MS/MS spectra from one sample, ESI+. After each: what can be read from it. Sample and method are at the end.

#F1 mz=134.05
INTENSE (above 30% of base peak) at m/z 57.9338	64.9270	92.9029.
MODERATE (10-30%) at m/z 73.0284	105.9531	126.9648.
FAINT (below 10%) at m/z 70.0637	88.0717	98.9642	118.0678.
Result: Likely inorganic or metal-containing ion. Retention 17.8 min.

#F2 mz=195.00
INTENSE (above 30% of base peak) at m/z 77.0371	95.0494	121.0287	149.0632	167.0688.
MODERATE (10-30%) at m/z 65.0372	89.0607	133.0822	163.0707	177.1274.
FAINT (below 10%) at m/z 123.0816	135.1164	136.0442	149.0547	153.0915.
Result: Formula: undetermined. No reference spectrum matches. Retention 17.7 min.

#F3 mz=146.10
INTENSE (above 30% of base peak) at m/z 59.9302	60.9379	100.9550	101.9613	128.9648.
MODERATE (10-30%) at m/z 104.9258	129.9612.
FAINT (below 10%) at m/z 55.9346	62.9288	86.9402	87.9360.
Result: Likely inorganic or metal-containing ion. Retention 17.7 min.

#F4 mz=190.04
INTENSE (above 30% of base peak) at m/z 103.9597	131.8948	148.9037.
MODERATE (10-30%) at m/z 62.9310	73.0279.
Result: Likely inorganic or metal-containing ion. This scan alone may not settle the call. Retention 17.7 min.

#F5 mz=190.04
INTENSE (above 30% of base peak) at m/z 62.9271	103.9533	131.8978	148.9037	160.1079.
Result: Likely inorganic or metal-containing ion. This scan alone may not settle the call. Retention 17.7 min.

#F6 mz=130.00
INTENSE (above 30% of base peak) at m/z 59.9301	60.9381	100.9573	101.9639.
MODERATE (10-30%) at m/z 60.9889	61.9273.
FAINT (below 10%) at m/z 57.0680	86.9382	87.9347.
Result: Likely inorganic or metal-containing ion. Retention 17.7 min.

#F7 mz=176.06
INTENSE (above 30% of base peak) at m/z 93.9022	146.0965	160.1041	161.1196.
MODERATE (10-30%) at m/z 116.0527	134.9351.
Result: Likely inorganic or metal-containing ion. This scan alone may not settle the call. Retention 17.7 min.

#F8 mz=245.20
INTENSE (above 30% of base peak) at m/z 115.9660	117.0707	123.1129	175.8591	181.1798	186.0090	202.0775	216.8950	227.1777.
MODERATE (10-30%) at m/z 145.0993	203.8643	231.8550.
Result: Likely inorganic or metal-containing ion. This scan alone may not settle the call. Retention 17.7 min.

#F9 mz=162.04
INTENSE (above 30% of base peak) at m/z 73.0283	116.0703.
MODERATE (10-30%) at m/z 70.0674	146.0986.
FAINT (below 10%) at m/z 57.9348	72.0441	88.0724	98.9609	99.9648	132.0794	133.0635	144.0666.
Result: Formula: undetermined. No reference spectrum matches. Retention 17.7 min.

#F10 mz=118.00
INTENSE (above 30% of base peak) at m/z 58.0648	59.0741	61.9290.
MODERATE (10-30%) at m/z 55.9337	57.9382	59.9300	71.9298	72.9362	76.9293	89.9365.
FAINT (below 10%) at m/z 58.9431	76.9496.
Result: Likely inorganic or metal-containing ion. This scan alone may not settle the call. Retention 17.7 min.

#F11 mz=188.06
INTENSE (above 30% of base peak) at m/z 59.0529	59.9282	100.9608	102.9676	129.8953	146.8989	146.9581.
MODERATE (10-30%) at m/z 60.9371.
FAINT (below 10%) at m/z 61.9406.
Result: Likely inorganic or metal-containing ion. Retention 17.7 min.

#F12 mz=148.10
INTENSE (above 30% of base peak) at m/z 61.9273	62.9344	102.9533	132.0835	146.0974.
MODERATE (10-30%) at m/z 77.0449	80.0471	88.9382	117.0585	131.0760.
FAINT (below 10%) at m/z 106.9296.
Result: Likely inorganic or metal-containing ion. This scan alone may not settle the call. Retention 17.8 min.

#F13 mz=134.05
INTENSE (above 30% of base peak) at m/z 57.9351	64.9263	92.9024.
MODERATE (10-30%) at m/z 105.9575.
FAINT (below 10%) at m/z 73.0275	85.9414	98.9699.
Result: Likely inorganic or metal-containing ion. Retention 17.7 min.

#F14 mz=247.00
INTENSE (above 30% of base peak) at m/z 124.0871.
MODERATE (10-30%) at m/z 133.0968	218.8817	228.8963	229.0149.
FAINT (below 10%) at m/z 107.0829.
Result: Likely inorganic or metal-containing ion. This scan alone may not settle the call. Retention 17.7 min.

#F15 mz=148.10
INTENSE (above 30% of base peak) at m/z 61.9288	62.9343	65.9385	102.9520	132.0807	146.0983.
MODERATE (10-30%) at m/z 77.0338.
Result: Likely inorganic or metal-containing ion. Retention 17.7 min.

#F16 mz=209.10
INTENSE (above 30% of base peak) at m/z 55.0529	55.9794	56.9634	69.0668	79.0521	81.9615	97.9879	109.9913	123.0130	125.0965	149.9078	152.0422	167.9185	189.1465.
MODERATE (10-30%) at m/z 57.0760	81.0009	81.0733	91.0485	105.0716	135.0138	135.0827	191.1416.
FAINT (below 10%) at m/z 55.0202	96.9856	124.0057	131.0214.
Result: Likely inorganic or metal-containing ion. This scan alone may not settle the call. Retention 17.7 min.

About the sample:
Source: Mus musculus
Instrument: ABI Sciex 5600 TripleTOF
Study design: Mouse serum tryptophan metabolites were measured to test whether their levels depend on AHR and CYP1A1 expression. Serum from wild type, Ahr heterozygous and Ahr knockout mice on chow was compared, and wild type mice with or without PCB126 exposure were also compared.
Genotype: wild type
Material: serum
Treatment: untreated control
This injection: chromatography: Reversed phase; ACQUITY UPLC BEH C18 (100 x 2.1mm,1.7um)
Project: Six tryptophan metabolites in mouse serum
